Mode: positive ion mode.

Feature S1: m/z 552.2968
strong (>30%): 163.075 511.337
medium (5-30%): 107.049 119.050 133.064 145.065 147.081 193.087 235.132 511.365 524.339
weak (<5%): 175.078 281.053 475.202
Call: Best ion formula, uncertain: C32H42NO7+. This scan alone may not settle the call. (p = 0.77). Retention time: 378 s.
Fragment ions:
  235.132 C14H19O3+
  193.087 C11H13O3+
  163.075 C10H11O2+
  147.081 C10H11O+
  145.065 C10H9O+
  133.064 C9H9O+
  119.050 C8H7O+
  107.049 C7H7O+

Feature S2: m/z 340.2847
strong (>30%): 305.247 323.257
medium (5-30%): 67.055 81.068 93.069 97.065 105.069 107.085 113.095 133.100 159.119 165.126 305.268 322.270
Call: Likely formula C20H34O3 ([M+NH4]+, ion C20H38NO3+). (p = 0.76). Retention time: 378 s.
Fragment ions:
  323.257 C20H35O3+ (NH3 lost)
  305.247 C20H33O2+ (H2O + NH3 lost)
  165.126 C11H17O+
  133.100 C10H13+
  113.095 C7H13O+
  107.085 C8H11+
  105.069 C8H9+
  97.065 C6H9O+
  93.069 C7H9+
  67.055 C5H7+
Chance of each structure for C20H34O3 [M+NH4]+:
  CCCCCCc1ccc(CCCCCCCCCC(=O)O)o1 (in silico): 5%
  9-(5-hexyl-3-methylfuran-2-yl)nonanoic acid, CCCCCCc1cc(C)c(CCCCCCCCC(=O)O)o1: 3%
  9-(5-heptylfuran-2-yl)nonanoic acid, CCCCCCCc1ccc(CCCCCCCCC(=O)O)o1: 3%
  not listed: 89%

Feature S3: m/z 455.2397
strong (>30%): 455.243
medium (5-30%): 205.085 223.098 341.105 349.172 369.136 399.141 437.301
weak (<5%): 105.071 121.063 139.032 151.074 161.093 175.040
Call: The ion is C25H36NaO6+. This ion alone may not settle the call. Retention time: 379 s.

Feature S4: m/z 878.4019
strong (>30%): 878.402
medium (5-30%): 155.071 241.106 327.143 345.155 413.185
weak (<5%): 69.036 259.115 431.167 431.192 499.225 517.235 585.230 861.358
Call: Best ion formula, uncertain: C40H64NO20+. (p = 0.80). Retention time: 379 s.
Fragment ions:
  878.402 precursor
  431.192 C20H31O10+
  345.155 C16H25O8+
  327.143 C16H23O7+
  241.106 C12H17O5+
  155.071 C8H11O3+

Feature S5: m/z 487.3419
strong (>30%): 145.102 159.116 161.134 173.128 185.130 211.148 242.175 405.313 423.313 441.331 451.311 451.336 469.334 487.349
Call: The ion is C30H47O5+. Retention time: 380 s.

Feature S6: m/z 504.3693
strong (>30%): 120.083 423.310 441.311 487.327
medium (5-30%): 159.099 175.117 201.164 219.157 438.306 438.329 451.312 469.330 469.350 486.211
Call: Best ion formula, uncertain: C30H50NO5+. This scan alone may not settle the call. Retention time: 381 s.

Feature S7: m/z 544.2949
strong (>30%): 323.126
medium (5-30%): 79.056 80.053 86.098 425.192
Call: Best ion formula, uncertain: C30H42NO8+. This scan alone may not settle the call. (p = 0.70). Retention time: 381 s.
Fragment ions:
  425.192 C25H29O6+
  323.126 C20H19O4+
Chance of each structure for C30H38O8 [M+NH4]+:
  COc1cc(C2Oc3c(OC)cc(C=CCOC(=O)CC(C)C)cc3C2COC(=O)CC(C)C)ccc1O: 28%
  not listed: 72%

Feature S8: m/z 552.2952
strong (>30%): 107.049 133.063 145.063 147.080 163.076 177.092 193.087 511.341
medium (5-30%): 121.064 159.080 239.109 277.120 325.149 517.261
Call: Best ion formula, uncertain: C32H42NO7+. (p = 0.82). Retention time: 382 s.
Fragment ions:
  517.261 C32H37O6+ (H2O + NH3 lost)
  193.087 C11H13O3+
  177.092 C11H13O2+
  163.076 C10H11O2+
  159.080 C11H11O+
  147.080 C10H11O+
  133.063 C9H9O+
  121.064 C8H9O+
  107.049 C7H7O+

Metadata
Source given for the study: unidentified soil organisms
MS platform: TripleTOF 5600
Material: soil
Method: positive mode, TripleTOF 5600
Project: Nitrogen deposition soil samples
